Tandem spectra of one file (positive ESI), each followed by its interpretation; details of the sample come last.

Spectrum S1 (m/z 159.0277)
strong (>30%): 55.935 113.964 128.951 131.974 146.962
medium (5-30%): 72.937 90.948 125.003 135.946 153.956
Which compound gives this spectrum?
Reads as inorganic or metal-containing ion. This scan alone may not settle the call. Estimated probability 0.78. It comes off at 0.4 min.

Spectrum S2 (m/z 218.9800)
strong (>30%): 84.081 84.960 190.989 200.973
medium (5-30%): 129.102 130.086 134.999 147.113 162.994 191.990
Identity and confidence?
Reads as inorganic or metal-containing ion. This scan alone may not settle the call. Estimated probability 0.78. It comes off at 0.2 min.

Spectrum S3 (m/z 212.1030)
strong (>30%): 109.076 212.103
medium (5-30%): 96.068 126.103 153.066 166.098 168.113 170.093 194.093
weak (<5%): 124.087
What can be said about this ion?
[M+H]+ of C9H13N3O3, probably N-Acetyl-3-methylhistidine, CC(=O)NC(Cc1cncn1C)C(=O)O. Likely class: Carboxylic acids and derivatives. Estimated probability 0.71. It comes off at 0.2 min.
Chance of each structure for C9H13N3O3 [M+H]+: N-Acetyl-3-methylhistidine, CC(=O)NC(Cc1cncn1C)C(=O)O: 0.71; N-Acetyl-1-methyl-histidine, CC(=O)NC(Cc1cn(C)cn1)C(=O)O: 0.07; something else: 0.22
Fragment ions: 109.076 C6H9N2+; 126.103 C6H12N3+; 153.066 C7H9N2O2+ (*C(Cc1cncn1C)C(=O)O); 166.098 C8H12N3O+; 168.113 C8H14N3O+; 170.093 C7H12N3O2+; 194.093 C9H12N3O2+; 212.103 precursor

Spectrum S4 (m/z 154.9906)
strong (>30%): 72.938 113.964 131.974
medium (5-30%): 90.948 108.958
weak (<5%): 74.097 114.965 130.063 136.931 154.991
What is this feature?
Reads as inorganic or metal-containing ion. Estimated probability 0.80. It comes off at 0.6 min.

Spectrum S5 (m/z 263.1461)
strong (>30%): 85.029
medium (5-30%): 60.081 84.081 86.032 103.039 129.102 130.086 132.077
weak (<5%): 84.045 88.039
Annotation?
The ion is C8H19N6O4+. This scan alone may not settle the call. Estimated probability 0.95. It comes off at 0.3 min.
Chance of each structure for C4H9N3O2 [2M+H]+: Creatine, CN(CC(=O)O)C(=N)N: 0.30; something else: 0.70
Fragment ions: 60.081 C3H10N+; 84.045 C4H6NO+; 84.081 C5H10N+; 85.029 C4H5O2+; 88.039 C3H6NO2+; 103.039 C4H7O3+; 129.102 C6H13N2O+; 132.077 C4H10N3O2+

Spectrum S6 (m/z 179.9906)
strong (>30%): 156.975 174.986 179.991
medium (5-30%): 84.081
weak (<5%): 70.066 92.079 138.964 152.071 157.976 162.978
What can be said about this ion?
Reads as inorganic or metal-containing ion. Estimated probability 0.80. It comes off at 0.2 min.

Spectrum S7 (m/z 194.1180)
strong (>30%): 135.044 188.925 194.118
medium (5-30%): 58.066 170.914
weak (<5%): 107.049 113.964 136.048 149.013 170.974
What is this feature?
[M]+ of C11H16NO2; a weak lead is (4-carboxyphenyl)methyl-trimethylazanium, C[N+](C)(C)Cc1ccc(C(=O)O)cc1 or something close to it. Likely class: Benzene and substituted derivatives. Estimated probability 0.52. It comes off at 1.2 min.
Chance of each structure for C11H16NO2 [M]+: (4-carboxyphenyl)methyl-trimethylazanium, C[N+](C)(C)Cc1ccc(C(=O)O)cc1: 0.43; (3-carboxyphenyl)methyl-trimethylazanium, C[N+](C)(C)Cc1cccc(C(=O)O)c1: 0.03; something else: 0.54
Fragment ions: 58.066 C3H8N+; 107.049 C7H7O+; 135.044 C8H7O2+; 194.118 precursor

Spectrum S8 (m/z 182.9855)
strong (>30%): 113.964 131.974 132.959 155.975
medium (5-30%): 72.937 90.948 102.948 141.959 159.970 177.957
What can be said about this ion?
Reads as inorganic or metal-containing ion. Estimated probability 0.80. It comes off at 0.2 min.

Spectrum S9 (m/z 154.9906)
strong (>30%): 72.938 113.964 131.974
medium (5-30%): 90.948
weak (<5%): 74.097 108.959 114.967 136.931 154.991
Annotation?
Reads as inorganic or metal-containing ion. Estimated probability 0.80. It comes off at 1.1 min.

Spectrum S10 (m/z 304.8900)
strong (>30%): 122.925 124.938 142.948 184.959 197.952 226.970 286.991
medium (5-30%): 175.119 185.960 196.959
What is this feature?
Reads as inorganic or metal-containing ion. Estimated probability 0.80. It comes off at 0.2 min.

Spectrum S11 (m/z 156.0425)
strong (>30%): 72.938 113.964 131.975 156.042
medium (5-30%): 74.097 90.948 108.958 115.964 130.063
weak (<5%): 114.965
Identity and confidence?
Reads as inorganic or metal-containing ion. This scan alone may not settle the call. Estimated probability 0.76. It comes off at 1.1 min.

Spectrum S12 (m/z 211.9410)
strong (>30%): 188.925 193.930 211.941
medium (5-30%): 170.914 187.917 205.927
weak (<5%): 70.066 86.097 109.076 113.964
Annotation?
Reads as inorganic or metal-containing ion. Estimated probability 0.80. It comes off at 0.5 min.

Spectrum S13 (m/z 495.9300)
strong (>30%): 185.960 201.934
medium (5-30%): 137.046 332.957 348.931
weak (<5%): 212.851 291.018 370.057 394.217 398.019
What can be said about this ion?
Reads as inorganic or metal-containing ion. Estimated probability 0.80. It comes off at 0.3 min.

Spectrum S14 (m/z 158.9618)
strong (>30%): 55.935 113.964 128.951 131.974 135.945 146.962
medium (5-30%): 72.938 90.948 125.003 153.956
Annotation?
Reads as inorganic or metal-containing ion. Estimated probability 0.80. It comes off at 1.1 min.

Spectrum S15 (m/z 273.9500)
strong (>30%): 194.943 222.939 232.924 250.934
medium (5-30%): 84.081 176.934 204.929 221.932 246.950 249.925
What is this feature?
Reads as inorganic or metal-containing ion. Estimated probability 0.80. It comes off at 0.2 min.

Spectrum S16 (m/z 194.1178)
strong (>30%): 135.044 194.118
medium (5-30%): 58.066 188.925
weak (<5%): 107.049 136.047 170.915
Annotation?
Tentatively (4-carboxyphenyl)methyl-trimethylazanium, C[N+](C)(C)Cc1ccc(C(=O)O)cc1 (C11H16NO2, [M]+). Estimated probability 0.57. It comes off at 0.0 min.
Chance of each structure for C11H16NO2 [M]+: (4-carboxyphenyl)methyl-trimethylazanium, C[N+](C)(C)Cc1ccc(C(=O)O)cc1: 0.57; (3-carboxyphenyl)methyl-trimethylazanium, C[N+](C)(C)Cc1cccc(C(=O)O)c1: 0.06; something else: 0.37
Fragment ions: 58.066 C3H8N+; 107.049 C7H7O+; 135.044 C8H7O2+; 194.118 precursor

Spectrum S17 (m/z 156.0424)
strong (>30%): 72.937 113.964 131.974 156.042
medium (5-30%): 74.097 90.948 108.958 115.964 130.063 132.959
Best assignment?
Reads as inorganic or metal-containing ion. This scan alone may not settle the call. Estimated probability 0.78. It comes off at 0.1 min.

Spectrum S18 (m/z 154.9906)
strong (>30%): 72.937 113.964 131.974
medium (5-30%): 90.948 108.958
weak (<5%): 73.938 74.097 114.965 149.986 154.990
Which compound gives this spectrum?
Reads as inorganic or metal-containing ion. Estimated probability 0.80. It comes off at 1.6 min.

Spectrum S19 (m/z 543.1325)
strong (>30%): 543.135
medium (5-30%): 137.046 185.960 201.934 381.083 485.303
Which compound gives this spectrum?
The ion is C21H28NaO15+. This scan alone may not settle the call. It comes off at 0.3 min.

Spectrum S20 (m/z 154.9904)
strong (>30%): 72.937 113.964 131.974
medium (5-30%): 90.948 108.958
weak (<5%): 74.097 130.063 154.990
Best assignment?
Reads as inorganic or metal-containing ion. Estimated probability 0.80. It comes off at 0.1 min.

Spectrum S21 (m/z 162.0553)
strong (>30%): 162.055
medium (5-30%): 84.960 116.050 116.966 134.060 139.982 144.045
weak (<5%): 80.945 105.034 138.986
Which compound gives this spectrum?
Ion C9H8NO2+, likely [M+H]+ of C9H7NO2; structure open. It comes off at 1.5 min.

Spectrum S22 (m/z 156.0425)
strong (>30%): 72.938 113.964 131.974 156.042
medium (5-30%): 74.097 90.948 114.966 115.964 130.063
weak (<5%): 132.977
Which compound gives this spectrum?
Reads as inorganic or metal-containing ion. This scan alone may not settle the call. Estimated probability 0.76. It comes off at 0.6 min.

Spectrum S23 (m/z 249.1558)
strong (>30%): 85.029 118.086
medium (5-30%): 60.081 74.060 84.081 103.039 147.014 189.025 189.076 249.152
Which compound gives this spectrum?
By mass alone: 118.086 C5H12NO2+, 85.029 C4H5O2+, 84.081 C5H10N+, 74.060 C3H8NO+, 60.081 C3H10N+. Often a marker: 85.029 (the acylcarnitine marker); isomers are possible. Formula candidates: C9H21N4O4+ (70% of fragment height). It comes off at 0.3 min.

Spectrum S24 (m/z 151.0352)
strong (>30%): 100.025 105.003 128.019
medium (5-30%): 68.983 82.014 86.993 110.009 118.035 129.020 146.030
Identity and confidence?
Probably not a sample metabolite as such: magnesium adduct ion, MgC5H7N2O2+. Estimated probability 0.79. It comes off at 0.2 min.

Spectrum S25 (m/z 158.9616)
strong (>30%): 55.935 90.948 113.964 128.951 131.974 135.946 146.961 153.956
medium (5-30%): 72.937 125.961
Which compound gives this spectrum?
Reads as inorganic or metal-containing ion. Estimated probability 0.80. It comes off at 0.0 min.

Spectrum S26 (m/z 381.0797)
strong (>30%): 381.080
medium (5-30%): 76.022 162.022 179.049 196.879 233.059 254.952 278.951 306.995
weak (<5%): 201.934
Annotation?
No confident match or formula. It comes off at 0.2 min.

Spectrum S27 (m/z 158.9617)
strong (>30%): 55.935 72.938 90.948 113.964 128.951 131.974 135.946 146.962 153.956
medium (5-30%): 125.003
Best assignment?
Reads as inorganic or metal-containing ion. Estimated probability 0.80. It comes off at 0.6 min.

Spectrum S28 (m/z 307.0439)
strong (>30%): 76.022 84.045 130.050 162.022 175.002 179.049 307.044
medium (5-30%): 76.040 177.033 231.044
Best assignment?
Tentatively Inosine, O=c1nc[nH]c2c1ncn2C1OC(CO)C(O)C1O (C10H12N4O5, [M+K]+). Another ion of the same compound would help confirm this. Estimated probability 0.52. It comes off at 0.4 min.
Fragment ions: 76.040 C2H6NO2+; 84.045 C4H6NO+; 130.050 C5H8NO3+; 175.002 C5H4KN4O+; 307.044 precursor

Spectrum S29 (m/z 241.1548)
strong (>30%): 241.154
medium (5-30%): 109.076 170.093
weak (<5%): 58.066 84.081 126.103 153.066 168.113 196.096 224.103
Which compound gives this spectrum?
The ion is C12H21N2O3+. Likely class: Carboxylic acids and derivatives. This scan alone may not settle the call. Estimated probability 0.94. It comes off at 0.3 min.
Chance of each structure for C12H20N2O3 [M+H]+: 6-amino-2-(hex-5-ynoylamino)hexanoic acid, C#CCCCC(=O)NC(CCCCN)C(=O)O: 0.10; O=C(NC1(C(=O)O)CCCC1)C1CCCCN1: 0.05; something else: 0.85
Fragment ions: 58.066 C3H8N+; 84.081 C5H10N+; 109.076 C6H9N2+; 153.066 C7H9N2O2+; 196.096 C10H14NO3+; 241.154 precursor

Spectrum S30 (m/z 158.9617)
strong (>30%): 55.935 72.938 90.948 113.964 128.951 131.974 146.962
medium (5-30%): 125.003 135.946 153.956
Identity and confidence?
Reads as inorganic or metal-containing ion. Estimated probability 0.80. It comes off at 1.6 min.

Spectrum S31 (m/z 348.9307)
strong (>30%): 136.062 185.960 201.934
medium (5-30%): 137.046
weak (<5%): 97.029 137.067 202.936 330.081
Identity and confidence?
Reads as inorganic or metal-containing ion. Estimated probability 0.80. It comes off at 0.3 min.

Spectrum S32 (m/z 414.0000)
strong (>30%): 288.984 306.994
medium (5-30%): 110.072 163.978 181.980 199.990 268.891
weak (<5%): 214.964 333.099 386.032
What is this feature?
By mass alone: 110.072 C5H8N3+. Formula candidates: C12H10N5O8P2+ (85% of fragment height). It comes off at 0.3 min.

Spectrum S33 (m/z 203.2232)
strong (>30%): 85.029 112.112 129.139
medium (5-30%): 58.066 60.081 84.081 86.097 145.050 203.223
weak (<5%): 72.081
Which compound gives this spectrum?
C10H26N4, seen as [M+H]+; assigned to Spermine, NCCCNCCCCNCCCN. Some main peaks are unassigned, so the spectrum may be mixed. It comes off at 0.4 min.

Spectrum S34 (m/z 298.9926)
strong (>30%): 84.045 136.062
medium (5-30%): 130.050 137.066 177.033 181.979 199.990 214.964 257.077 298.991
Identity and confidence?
By mass alone: 84.045 C4H6NO+. Often a marker: 84.045 (glutamate or glutamine fragment); isomers are possible. It comes off at 0.3 min.

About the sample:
Species: Mus musculus
MS platform: Q Exactive
Extract: methanol-water (1:1)
Method: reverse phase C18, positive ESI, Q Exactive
Material: esophagus
Study: ABX 3D Mouse Plates 1-16
